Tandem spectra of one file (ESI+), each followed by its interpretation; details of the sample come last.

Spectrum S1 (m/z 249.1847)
137.0592	10
193.1216	299	C12H17O2+ (loss of C4H8)
249.1839	999	precursor
Assignment: Likely formula C16H24O2 ([M+H]+, ion C16H25O2+). Confidence 0.78. Elutes at 564 s.
Candidates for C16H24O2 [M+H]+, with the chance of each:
3',5'-Bis(tert-butyl)-4'-hydroxyacetophenone, CC(=O)c1cc(C(C)(C)C)c(O)c(C(C)(C)C)c1 33%
not listed 67%

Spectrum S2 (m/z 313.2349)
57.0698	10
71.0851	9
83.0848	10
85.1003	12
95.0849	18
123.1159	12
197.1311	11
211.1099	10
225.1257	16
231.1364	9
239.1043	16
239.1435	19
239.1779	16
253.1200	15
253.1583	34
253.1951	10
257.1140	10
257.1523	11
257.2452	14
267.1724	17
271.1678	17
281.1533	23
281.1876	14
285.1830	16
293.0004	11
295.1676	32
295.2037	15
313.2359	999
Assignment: Fragments with one fitting formula: 123.1159 C9H15+, 95.0849 C7H11+, 85.1003 C6H13+, 83.0848 C6H11+, 71.0851 C5H11+, 57.0698 C4H9+. No confident formula. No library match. Elutes at 568 s.

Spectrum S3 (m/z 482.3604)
86.0960	51	C5H12N+
104.1065	999	C5H14NO+
124.9994	41	C2H6O4P+
184.0727	225	C5H15NO4P+
482.3589	242	precursor
Assignment: Probably LPC O-16:0, C24H52NO6P, as [M+H]+. Confidence 0.84. Elutes at 570 s.

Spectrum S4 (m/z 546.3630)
54.0744	37
74.0596	141	C3H8NO+
104.1063	483	C5H14NO+
116.0697	215	C5H10NO2+
130.0494	347	C5H8NO3+
132.1017	196	C6H14NO2+
133.0851	41	C6H13O3+
134.0807	635	C5H12NO3+
143.1625	41
144.0648	708	C6H10NO3+
162.0754	81	C6H12NO4+
163.1490	44
175.0862	48
176.7826	45
190.0702	999	C7H12NO5+
282.1171	157	C10H20NO8+
339.2872	66	C21H39O3+
355.2805	97
436.9577	43
456.9193	45
468.3337	54
510.3729	69
Assignment: Ion formula probably C28H52NO9+. Confidence 0.51. Elutes at 574 s.

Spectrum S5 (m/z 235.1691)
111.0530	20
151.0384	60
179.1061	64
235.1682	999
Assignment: Likely formula C15H22O2 ([M+H]+, ion C15H23O2+). Elutes at 577 s.

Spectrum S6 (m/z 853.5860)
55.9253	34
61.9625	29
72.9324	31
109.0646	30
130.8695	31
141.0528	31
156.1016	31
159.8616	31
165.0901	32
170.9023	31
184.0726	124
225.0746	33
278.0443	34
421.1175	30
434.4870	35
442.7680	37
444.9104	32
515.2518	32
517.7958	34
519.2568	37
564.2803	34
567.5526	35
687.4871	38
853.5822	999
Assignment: Fragments with one fitting formula: 156.1016 C8H14NO2+, 109.0646 C7H9O+. No confident formula. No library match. Elutes at 577 s.

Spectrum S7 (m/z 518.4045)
86.0959	12
104.1063	413	C5H14NO+
105.1095	11
132.1012	128	C6H14NO2+
518.4026	999	precursor
Assignment: [M+H]+ of C28H55NO7; a weak lead is LDGCC 18:0, CCCCCCCCCCCCCCCCCC(=O)OCC(O)COC(OCC[N+](C)(C)C)C(=O)[O-] or something close to it. Confidence 0.61. Elutes at 579 s.
Candidates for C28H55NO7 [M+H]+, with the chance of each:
LDGCC 18:0, CCCCCCCCCCCCCCCCCC(=O)OCC(O)COC(OCC[N+](C)(C)C)C(=O)[O-] 61%
not listed 39%

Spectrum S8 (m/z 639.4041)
121.1006	159	C9H13+
133.1001	40
149.0954	999	C10H13O+
165.0902	81	C10H13O2+
171.1158	50	C13H15+
184.0725	134	C9H12O4+•
185.0943	46	C13H13O+
189.1261	45	C13H17O+
203.1424	115	C14H19O+
207.1375	58	C13H19O2+
215.1421	515	C15H19O+
221.1527	204	C14H21O2+
223.1108	476	C16H15O+
225.1253	53
251.1419	50	C18H19O+
255.1731	77	C18H23O+
265.1579	78	C19H21O+
281.1892	138	C20H25O+
293.1878	57	C21H25O+
345.2196	352	C25H29O+
371.2354	65	C27H31O+
377.2436	55
399.2634	53
405.2393	50
481.2919	80	C30H41O5+
533.3175	41
547.3349	75
579.3751	48
Assignment: Ion formula probably C42H55O5+. Confidence 0.63. Elutes at 582 s.

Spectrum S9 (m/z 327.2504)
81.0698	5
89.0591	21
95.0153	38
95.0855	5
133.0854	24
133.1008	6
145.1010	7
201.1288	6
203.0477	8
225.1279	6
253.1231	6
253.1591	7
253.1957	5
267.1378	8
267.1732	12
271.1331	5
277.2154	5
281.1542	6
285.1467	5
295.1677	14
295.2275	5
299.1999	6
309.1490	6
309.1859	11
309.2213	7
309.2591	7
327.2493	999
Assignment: The ion is C17H36NaO4+. Another ion of the same compound would help confirm this. Elutes at 591 s.

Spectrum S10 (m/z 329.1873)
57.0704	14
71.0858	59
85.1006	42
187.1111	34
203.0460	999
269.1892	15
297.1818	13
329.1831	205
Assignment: Ranked ion formulas (unconfirmed): C17H30O4P+ (61% of fragment height); C22H26NaO+ (76% of fragment height). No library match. Elutes at 601 s.

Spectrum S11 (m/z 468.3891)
57.0695	83	C4H9+
69.0695	13
71.0850	169	C5H11+
73.0641	44	C4H9O+
85.1006	151	C6H13+
87.0437	28
89.0592	999
91.0746	13
97.1007	46	C7H13+
99.1163	42	C7H15+
107.0695	80	C4H11O3+
111.1163	33
113.1322	25
117.0906	34
127.1476	21
130.0857	31
133.0853	933
149.1167	18
151.0963	38
169.1947	31
177.1116	258
195.1219	69	C8H19O5+
213.2199	13
239.1478	67	C10H23O6+
257.2463	54	C16H33O2+
283.1740	193	C12H27O7+
451.3604	28
455.9987	29
Assignment: Likely formula C24H50O7 ([M+NH4]+, ion C24H54NO7+). Confidence 0.81. Elutes at 609 s.
Candidates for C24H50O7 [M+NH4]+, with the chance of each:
Hexaethylene glycol monododecyl ether, CCCCCCCCCCCCOCCOCCOCCOCCOCCOCCO 38%
CCCCCCCCCCC(C)OCCOCCOCCOCCOCCOCCO (in silico) 5%
not listed 57%

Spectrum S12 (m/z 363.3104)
57.0695	99	C4H9+
69.0697	16
71.0851	175	C5H11+
73.0643	24
83.0849	20
85.1007	177	C6H13+
87.0438	14
89.0593	999
97.1007	32
99.1165	17
107.0699	116	C4H11O3+
111.1165	16
113.1321	12
130.0857	29
133.0855	567
149.1172	12
151.0961	110	C6H15O4+
169.1949	11
177.1116	77
195.1222	212	C8H19O5+
330.9154	20
345.2426	26
Assignment: [M+H]+ of C20H42O5; a weak lead is 3,6,9,12-Tetraoxatetracosan-1-ol, CCCCCCCCCCCCOCCOCCOCCOCCO or something close to it. Confidence 0.66. Elutes at 611 s.
Candidates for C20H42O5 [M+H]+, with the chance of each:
3,6,9,12-Tetraoxatetracosan-1-ol, CCCCCCCCCCCCOCCOCCOCCOCCO 66%
not listed 34%

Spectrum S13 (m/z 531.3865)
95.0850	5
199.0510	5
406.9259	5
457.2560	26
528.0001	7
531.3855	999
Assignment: The ion is C27H56NaO8+. Another ion of the same compound would help confirm this. Elutes at 614 s.

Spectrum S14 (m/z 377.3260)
57.0694	143	C4H9+
69.0695	20
71.0850	295	C5H11+
83.0850	22
85.1007	274	C6H13+
87.0432	20
89.0591	999
97.1007	17
99.1161	12
107.0698	130	C4H11O3+
111.1164	23
113.1320	26
123.1166	17
127.1476	24
130.0856	36
133.0853	806
137.1318	13
149.1161	12
151.0958	167	C6H15O4+
157.1007	19
165.0895	12
176.0190	13
177.1115	141
187.1497	13
195.1220	492	C8H19O5+
249.1637	17
327.2318	13
345.2421	18
Assignment: [M+H]+ of C21H44O5; a weak lead is 2-[2-[2-(2-tridecoxyethoxy)ethoxy]ethoxy]ethanol, CCCCCCCCCCCCCOCCOCCOCCOCCO or something close to it. Confidence 0.58. Elutes at 616 s.
Candidates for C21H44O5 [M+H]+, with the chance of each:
2-[2-[2-(2-tridecoxyethoxy)ethoxy]ethoxy]ethanol, CCCCCCCCCCCCCOCCOCCOCCOCCO 58%
not listed 42%

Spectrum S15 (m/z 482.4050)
52.9329	19
59.0817	18
87.0441	33
89.0592	769
104.1070	31
107.0703	62	C4H11O3+
125.0829	18
133.0853	999
149.1177	18
151.0968	51
152.0221	18
172.9326	19
177.1113	304
188.0887	19
195.1230	69
196.9310	20
221.1405	33
239.1468	111
283.1742	451	C12H27O7+
310.8866	21
346.9034	19
350.2566	35
365.2123	18
479.9919	31
Assignment: Likely formula C25H52O7 ([M+NH4]+, ion C25H56NO7+). Confidence 0.88. Elutes at 623 s.
Candidates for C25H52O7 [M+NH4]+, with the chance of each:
CCCCCCCCCCCCCOCCOCCOCCOCCOCCOCCO 27%
CCCCCCCCCCCC(C)OCCOCCOCCOCCOCCOCCO (in silico) 8%
not listed 65%

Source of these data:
Source given for the study: environmental samples
Acquired on: LTQ Orbitrap Elite
Sample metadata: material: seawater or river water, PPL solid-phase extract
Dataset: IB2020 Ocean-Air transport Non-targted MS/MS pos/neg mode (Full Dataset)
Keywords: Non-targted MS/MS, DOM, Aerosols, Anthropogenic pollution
